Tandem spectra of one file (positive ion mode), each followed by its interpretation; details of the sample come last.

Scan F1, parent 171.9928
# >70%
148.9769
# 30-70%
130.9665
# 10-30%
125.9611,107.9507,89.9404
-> Reads as inorganic or metal-containing ion. (p = 0.80). Observed at 15.1 min.

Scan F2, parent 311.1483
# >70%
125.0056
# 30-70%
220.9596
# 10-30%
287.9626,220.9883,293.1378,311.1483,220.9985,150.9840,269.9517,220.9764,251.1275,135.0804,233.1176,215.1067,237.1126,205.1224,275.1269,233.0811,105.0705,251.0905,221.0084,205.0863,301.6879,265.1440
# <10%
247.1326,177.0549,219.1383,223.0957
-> Ion formula probably C16H23O6+. A better scan would help confirm this. Some main peaks are unassigned, so the spectrum may be mixed. Observed at 15.1 min.

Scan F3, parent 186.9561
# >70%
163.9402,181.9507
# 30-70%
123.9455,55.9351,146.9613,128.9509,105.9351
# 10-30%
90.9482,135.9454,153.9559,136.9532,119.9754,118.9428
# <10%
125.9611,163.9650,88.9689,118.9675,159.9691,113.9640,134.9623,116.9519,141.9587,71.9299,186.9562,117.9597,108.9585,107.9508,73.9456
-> Reads as inorganic or metal-containing ion. (p = 0.80). Observed at 15.1 min.

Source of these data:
Source given for the study: Synechococcus and Environmental
Instrument: Q-Exactive HF
Preparation in this study: DOM extracted on PPL solid phase; LC-MS/MS on Q-Exactive HF in positive mode, data-dependent MS2.
Method: Q-Exactive HF, positive mode, MS2
Study: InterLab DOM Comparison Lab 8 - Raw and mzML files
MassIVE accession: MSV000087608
